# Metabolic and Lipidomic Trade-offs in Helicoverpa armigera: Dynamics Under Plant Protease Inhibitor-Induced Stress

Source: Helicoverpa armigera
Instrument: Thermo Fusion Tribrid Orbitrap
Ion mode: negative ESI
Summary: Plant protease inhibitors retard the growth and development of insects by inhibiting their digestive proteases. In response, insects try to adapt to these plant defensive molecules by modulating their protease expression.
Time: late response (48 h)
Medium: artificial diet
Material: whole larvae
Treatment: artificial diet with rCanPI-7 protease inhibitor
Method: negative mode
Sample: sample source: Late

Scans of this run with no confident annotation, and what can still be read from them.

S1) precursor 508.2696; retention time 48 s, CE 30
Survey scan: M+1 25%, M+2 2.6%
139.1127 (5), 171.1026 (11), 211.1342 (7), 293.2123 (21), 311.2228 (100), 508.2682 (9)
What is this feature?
Tentatively the lipid LPE 18:2;O2 (C23H44NO9P, [M-H]-).
Peak assignments: 139.1127 C9H15O-; 171.1026 C9H15O3-; 211.1342 C12H19O3-; 293.2123 C18H29O3-; 311.2228 C18H31O4- (loss of C5H12NO5P); 508.2682 C23H43NO9P- precursor

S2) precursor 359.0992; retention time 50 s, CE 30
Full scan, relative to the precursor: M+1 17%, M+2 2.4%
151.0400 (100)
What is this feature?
Tentatively COC(=O)c1ccc(OC2OC(CO)C(O)C(O)C2O)cc1 or a related isomer (C14H18O8, [M+HCOO]-). Class: Organooxygen compounds.
Peak assignments: 151.0400 C8H7O3-
Possible structures for C14H18O8 [M+HCOO]- (probability): 51% COC(=O)c1ccc(OC2OC(CO)C(O)C(O)C2O)cc1; 3% COC(=O)c1cccc(OC2OC(CO)C(O)C(O)C2O)c1; 46% none of these

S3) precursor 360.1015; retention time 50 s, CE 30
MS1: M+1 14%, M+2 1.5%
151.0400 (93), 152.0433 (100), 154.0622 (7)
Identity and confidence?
Ion formula C15H19O10-; adduct and structure open. What was isolated is the M+1 isotope of that ion.

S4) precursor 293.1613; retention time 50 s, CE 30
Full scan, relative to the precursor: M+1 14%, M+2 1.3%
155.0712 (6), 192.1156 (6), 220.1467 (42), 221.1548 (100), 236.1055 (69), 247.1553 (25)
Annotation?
Mass differences fit CH2O2 to 247.1553. Candidate ion formulas, none certain: C14H21N4O3-, score 0.43. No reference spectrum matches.

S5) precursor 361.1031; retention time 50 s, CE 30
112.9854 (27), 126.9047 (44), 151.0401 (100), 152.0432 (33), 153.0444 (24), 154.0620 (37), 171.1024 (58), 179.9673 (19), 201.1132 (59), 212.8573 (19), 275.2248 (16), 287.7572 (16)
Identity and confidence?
Ion formula probably C15H19O10-. What was isolated is the M+2 isotope of that ion. The spectrum may be mixed.

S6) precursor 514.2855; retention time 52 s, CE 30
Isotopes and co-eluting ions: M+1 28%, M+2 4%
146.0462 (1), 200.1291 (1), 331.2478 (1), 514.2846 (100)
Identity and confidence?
Tentatively Taurocholic acid, CC(CCC(=O)NCCS(=O)(=O)O)C1CCC2C3C(O)CC4CC(O)CCC4(C)C3CC(O)C12C or a related isomer (C26H45NO7S, [M-H]-). Class: Steroids and steroid derivatives.
Peak assignments: 146.0462 C5H8NO4-; 200.1291 C10H18NO3-; 514.2846 C26H44NO7S- precursor
Possible structures for C26H45NO7S [M-H]- (probability): 12% CC(CCC(=O)NCCS(=O)(=O)O)C1CCC2C3(O)CCC4CC(O)CCC4(C)C3CC(O)C12C; 5% Taurocholic acid, CC(CCC(=O)NCCS(=O)(=O)O)C1CCC2C3C(O)CC4CC(O)CCC4(C)C3CC(O)C12C; 5% CC(CCC(=O)C(CN)S(=O)(=O)O)C1CCC2C3C(O)CC4CC(O)CCC4(C)C3CC(O)C12C; 4% CC(CCC(O)=NCCOS(=O)(=O)O)C1CCC2C3C(O)CC4CC(O)CCC4(C)C3CCC12C; 74% none of these

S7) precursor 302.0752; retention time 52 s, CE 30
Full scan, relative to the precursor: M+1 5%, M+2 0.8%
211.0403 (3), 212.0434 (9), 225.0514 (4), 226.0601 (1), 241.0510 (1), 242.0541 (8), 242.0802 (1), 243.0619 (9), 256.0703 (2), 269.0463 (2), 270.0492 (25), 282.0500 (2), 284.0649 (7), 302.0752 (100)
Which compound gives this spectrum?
Ion formula probably C16H13O6-. What was isolated is the M+1 isotope of that ion.

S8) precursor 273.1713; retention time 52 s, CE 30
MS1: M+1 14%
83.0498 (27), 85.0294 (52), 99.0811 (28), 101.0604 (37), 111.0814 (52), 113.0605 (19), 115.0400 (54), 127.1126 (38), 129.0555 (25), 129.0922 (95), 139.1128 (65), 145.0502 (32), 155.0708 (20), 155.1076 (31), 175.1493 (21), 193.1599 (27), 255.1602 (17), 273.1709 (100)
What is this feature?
Tentatively the lipid FA 14:1;O3 (C14H26O5, [M-H]-).
Peak assignments: 83.0498 C5H7O- (loss of C9H18O4); 85.0294 C4H5O2- (loss of C10H20O3); 99.0811 C6H11O- (loss of C8H14O4); 101.0604 C5H9O2- (loss of C9H16O3); 111.0814 C7H11O- (loss of C7H14O4); 113.0605 C6H9O2- (loss of C8H16O3); 115.0400 C5H7O3- (loss of C9H18O2); 127.1126 C8H15O- (loss of C6H10O4); 129.0555 C6H9O3- (loss of C8H16O2); 129.0922 C7H13O2- (loss of C7H12O3); 139.1128 C9H15O- (loss of C5H10O4); 145.0502 C6H9O4- (loss of C8H16O); 155.0708 C8H11O3- (loss of C6H14O2); 155.1076 C9H15O2- (loss of C5H10O3); 175.1493 C13H19- (loss of CH6O5); 193.1599 C13H21O- (loss of CH4O4); 255.1602 C14H23O4- (loss of H2O); 273.1709 C14H25O5- precursor

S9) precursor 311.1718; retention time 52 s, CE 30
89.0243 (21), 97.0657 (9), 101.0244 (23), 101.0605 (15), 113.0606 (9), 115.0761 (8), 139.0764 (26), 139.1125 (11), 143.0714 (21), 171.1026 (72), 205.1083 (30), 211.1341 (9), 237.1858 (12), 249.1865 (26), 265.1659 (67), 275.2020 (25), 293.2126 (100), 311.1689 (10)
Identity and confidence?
Ion formula C13H27O8-; adduct and structure open. This ion alone may not settle the call. The spectrum may be mixed.
Peak assignments: 89.0243 C3H5O3-; 97.0657 C6H9O-; 101.0244 C4H5O3-; 101.0605 C5H9O2-; 113.0606 C6H9O2- (loss of C7H18O6); 115.0761 C6H11O2- (loss of C7H16O6); 139.0764 C8H11O2- (loss of C5H16O6); 139.1125 C9H15O- (loss of C4H12O7); 143.0714 C7H11O3- (loss of C6H16O5); 171.1026 C9H15O3- (loss of C4H12O5); 205.1083 C9H17O5- (loss of C4H10O3); 211.1341 C12H19O3- (loss of CH8O5); 265.1659 C12H25O6- (loss of CH2O2); 311.1689 C13H27O8- precursor

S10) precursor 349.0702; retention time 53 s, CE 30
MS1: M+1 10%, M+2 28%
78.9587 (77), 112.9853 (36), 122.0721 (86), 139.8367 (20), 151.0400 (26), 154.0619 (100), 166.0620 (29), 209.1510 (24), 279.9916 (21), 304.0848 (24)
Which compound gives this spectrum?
No formula scored well. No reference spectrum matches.

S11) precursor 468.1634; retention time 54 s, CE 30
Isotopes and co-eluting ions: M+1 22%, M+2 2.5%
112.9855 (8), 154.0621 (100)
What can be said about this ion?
Candidate ion formulas, none certain: C21H30N3O5S2-, score 0.17. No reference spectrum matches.

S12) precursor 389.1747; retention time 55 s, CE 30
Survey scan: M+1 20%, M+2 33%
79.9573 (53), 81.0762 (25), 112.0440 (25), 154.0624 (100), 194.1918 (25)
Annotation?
Ion formula C19H30ClO6-; adduct and structure open. This ion alone may not settle the call.

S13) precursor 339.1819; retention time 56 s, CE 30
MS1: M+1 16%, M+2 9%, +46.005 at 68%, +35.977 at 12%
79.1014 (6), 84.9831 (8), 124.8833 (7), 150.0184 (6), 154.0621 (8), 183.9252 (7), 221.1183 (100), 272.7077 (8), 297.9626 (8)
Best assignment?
Ion formula probably C18H27O6-.
Peak assignments: 221.1183 C13H17O3- (loss of C5H10O3)

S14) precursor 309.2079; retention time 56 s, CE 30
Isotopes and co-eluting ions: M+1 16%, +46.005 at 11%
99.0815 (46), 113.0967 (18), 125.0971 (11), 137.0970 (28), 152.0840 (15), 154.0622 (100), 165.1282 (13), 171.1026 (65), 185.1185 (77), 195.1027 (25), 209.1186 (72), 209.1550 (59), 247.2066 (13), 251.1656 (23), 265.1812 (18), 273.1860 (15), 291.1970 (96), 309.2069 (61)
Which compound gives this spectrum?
Ion formula C18H29O4-; adduct and structure open.
Peak assignments: 99.0815 C6H11O-; 113.0967 C7H13O- (loss of C11H16O3); 125.0971 C8H13O- (loss of C10H16O3); 137.0970 C9H13O- (loss of C9H16O3); 152.0840 C9H12O2-•; 165.1282 C11H17O- (loss of C7H12O3); 171.1026 C9H15O3- (loss of C9H14O); 185.1185 C10H17O3- (loss of C8H12O); 195.1027 C11H15O3- (loss of C7H14O); 209.1186 C12H17O3- (loss of C6H12O); 209.1550 C13H21O2- (loss of C5H8O2); 247.2066 C17H27O- (loss of CH2O3); 251.1656 C15H23O3- (loss of C3H6O); 265.1812 C16H25O3- (loss of C2H4O); 273.1860 C18H25O2- (loss of 2 H2O); 291.1970 C18H27O3- (loss of H2O); 309.2069 C18H29O4- precursor

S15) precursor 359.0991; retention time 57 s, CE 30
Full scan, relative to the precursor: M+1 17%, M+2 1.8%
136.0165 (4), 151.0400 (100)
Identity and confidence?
Tentatively COC(=O)c1ccc(OC2OC(CO)C(O)C(O)C2O)cc1 or a related isomer (C14H18O8, [M+HCOO]-). Class: Organooxygen compounds.
Peak assignments: 151.0400 C8H7O3-
Possible structures for C14H18O8 [M+HCOO]- (probability): 66% COC(=O)c1ccc(OC2OC(CO)C(O)C(O)C2O)cc1; 34% none of these

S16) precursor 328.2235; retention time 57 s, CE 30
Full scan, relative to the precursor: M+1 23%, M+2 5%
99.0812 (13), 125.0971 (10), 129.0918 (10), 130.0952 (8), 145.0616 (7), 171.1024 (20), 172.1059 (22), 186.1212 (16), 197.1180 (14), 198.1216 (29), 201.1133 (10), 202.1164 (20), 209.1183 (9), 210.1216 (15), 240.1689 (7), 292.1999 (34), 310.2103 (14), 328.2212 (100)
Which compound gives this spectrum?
Ion formula probably C18H31O5-. What was isolated is the M+1 isotope of that ion.

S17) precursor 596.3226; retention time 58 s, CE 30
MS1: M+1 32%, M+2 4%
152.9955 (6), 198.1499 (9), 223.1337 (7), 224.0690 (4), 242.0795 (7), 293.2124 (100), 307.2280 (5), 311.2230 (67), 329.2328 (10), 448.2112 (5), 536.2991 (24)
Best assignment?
Tentatively the lipid LPC 18:2;O2 (C26H50NO9P, [M+HCOO]-).
Peak assignments: 152.9955 C3H6O5P-; 198.1499 C11H20NO2-; 223.1337 C13H19O3-; 224.0690 C7H15NO5P-; 242.0795 C7H17NO6P-; 293.2124 C18H29O3-; 307.2280 C19H31O3-; 311.2230 C18H31O4-; 329.2328 C18H33O5-; 448.2112 C20H35NO8P- (loss of C7H16O3); 536.2991 C25H47NO9P- (loss of C2H4O2)

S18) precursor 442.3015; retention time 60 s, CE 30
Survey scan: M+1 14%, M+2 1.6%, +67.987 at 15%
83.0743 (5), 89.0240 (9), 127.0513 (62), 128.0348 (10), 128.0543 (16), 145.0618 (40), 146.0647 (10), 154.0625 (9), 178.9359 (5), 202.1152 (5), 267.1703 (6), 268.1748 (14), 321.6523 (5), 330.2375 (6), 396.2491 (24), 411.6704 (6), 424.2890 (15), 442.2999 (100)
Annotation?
Likely formula C23H42N2O6 ([M-H]-, ion C23H41N2O6-). Class: Carboxylic acids and derivatives. What was isolated is the M+1 isotope of that ion.

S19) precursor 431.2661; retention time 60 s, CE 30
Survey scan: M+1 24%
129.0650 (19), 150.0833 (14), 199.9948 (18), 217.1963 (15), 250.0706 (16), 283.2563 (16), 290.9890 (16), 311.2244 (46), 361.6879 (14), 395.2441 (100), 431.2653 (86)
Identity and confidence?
Ion formula probably C22H39O8-.
Peak assignments: 217.1963 C16H25-; 311.2244 C18H31O4- (loss of C4H8O4); 395.2441 C22H35O6- (loss of 2 H2O); 431.2653 C22H39O8- precursor

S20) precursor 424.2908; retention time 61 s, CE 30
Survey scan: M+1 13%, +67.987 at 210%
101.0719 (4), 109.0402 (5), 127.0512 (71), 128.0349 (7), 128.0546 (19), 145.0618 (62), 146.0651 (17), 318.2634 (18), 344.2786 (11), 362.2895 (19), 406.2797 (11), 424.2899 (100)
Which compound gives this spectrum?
Likely formula C23H40N2O5 ([M-H]-, ion C23H39N2O5-). Class: Carboxylic acids and derivatives. What was isolated is the M+1 isotope of that ion.

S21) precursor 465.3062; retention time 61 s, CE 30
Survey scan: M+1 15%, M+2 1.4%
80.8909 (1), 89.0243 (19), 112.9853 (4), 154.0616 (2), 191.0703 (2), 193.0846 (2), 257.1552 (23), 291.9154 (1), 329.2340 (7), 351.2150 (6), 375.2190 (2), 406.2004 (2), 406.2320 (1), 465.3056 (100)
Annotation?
Tentatively glycocholic acid, CC(CCC(=O)NCC(=O)O)C1CCC2C3C(O)CC4CC(O)CCC4(C)C3CC(O)C12C or a related isomer (C26H43NO6, [M-H]-). What was isolated is the M+1 isotope of that ion.

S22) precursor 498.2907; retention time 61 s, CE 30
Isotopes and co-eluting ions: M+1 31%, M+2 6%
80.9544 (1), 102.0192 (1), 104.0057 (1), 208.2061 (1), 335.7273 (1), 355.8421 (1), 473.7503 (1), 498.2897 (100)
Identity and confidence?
Ion formula probably C26H44NO6S-.

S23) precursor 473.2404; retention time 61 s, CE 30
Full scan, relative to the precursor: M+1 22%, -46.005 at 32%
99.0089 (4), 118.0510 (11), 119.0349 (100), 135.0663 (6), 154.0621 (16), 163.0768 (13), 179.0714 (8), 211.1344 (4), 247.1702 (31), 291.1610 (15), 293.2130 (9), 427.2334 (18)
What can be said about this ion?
Ion formula probably C23H37O10-.
Peak assignments: 99.0089 C4H3O3-; 119.0349 C4H7O4-; 135.0663 C5H11O4-; 163.0768 C10H11O2-; 179.0714 C10H11O3-; 211.1344 C12H19O3-; 247.1702 C16H23O2-; 291.1610 C17H23O4- (loss of C6H14O6); 293.2130 C18H29O3- (loss of C5H8O7); 427.2334 C22H35O8- (loss of CH2O2)

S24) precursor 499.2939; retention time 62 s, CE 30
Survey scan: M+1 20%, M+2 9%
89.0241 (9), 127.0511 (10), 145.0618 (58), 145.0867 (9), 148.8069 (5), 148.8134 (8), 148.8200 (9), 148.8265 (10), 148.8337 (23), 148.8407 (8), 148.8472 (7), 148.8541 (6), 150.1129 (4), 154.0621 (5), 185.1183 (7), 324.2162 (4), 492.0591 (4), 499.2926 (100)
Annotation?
Ion formula probably C26H44NO6S-. What was isolated is the M+1 isotope of that ion.

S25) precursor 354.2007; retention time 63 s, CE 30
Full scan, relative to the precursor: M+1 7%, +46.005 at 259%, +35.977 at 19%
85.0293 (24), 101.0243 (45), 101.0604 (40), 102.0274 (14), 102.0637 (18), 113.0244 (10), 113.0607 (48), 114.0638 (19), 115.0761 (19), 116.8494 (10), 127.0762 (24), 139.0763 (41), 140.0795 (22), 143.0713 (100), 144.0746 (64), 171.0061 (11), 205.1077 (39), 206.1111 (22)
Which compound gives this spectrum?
Likely formula C19H30O6 ([M-H]-, ion C19H29O6-). What was isolated is the M+1 isotope of that ion.
